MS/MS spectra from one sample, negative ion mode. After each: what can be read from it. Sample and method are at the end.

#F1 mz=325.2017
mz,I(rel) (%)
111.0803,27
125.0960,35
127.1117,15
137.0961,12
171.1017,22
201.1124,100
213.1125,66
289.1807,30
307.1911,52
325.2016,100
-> Precursor loses H2O to 307.1911, 2 H2O to 289.1807. Energy setting: 27.5.

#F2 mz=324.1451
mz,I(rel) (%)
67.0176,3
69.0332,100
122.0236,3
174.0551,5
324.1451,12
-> Tentative composition C16H22NO6-. Energy setting: 27.5.

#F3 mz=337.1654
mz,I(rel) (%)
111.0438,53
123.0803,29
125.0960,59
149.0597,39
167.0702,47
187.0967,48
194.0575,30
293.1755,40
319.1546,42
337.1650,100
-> Likely formula C18H26O6 ([M-H]-, ion C18H25O6-). Energy setting: 27.5.

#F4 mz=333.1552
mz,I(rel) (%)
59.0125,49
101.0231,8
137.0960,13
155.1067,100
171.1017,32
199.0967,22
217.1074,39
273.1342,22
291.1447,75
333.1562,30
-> Precursor loses C2H2O to 291.1447, C2H4O2 to 273.1342, C6H10O5 to 171.1017. Energy setting: 27.5.

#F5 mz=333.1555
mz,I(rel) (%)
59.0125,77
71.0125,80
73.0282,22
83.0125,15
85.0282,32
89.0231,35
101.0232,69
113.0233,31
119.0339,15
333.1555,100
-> Tentative composition C15H25O8-. The call may need more than this one scan. Energy setting: 27.5.

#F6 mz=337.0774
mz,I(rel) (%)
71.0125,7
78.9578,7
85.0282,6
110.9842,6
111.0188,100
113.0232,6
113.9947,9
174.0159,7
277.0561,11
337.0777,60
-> Composition C12H17O11-; not identified further. Some main peaks are unassigned, so the spectrum may be mixed. Energy setting: 27.5.

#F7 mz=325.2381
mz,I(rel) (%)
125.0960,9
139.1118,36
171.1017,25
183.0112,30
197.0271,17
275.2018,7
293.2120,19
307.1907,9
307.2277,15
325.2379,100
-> Precursor loses H2O to 307.2277, CH4O to 293.2120. Energy setting: 27.5.

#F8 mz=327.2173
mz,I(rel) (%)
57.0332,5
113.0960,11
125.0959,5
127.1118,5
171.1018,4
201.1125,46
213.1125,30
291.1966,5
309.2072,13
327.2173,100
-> Tentative composition C18H31O5-. The call may need more than this one scan. Energy setting: 27.5.

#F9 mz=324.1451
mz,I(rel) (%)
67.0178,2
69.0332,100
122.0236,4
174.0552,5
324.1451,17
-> Tentative composition C16H22NO6-. Energy setting: 27.5.

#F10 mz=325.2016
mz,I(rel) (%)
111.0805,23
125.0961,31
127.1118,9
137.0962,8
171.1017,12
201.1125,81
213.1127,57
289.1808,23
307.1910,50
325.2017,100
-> Precursor loses H2O to 307.1910, 2 H2O to 289.1808. Energy setting: 27.5.

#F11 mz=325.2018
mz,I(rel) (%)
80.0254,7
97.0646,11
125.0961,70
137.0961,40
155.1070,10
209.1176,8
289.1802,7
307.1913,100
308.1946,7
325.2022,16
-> Precursor loses H2O to 307.1913. Small ions: 80.0254 C3H2N3-. Energy setting: 27.5.

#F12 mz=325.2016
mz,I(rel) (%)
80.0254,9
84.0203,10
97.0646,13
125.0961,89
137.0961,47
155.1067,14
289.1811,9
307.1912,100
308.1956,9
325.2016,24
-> Precursor loses H2O to 307.1912. Small ions: 80.0254 C3H2N3-. Energy setting: 27.5.

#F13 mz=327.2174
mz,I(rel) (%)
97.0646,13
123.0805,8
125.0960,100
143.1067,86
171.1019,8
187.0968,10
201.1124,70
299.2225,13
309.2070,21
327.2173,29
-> Precursor loses H2O to 309.2070, CO to 299.2225. Energy setting: 27.5.

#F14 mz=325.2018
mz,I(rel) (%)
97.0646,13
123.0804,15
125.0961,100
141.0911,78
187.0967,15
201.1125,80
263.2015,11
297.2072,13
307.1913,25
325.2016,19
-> Precursor loses H2O to 307.1913, CO to 297.2072. Energy setting: 27.5.

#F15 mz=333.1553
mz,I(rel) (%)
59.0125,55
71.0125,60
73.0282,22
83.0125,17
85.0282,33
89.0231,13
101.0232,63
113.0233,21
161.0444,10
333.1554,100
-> Tentative composition C15H25O8-. The call may need more than this one scan. Energy setting: 27.5.

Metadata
Species named by the depositors: Hydrangea macrophylla
Acquired on: Q Exactive
Data set: Reference metabolome of Hydrangea macrophylla, several tissues, redundant spectra removed
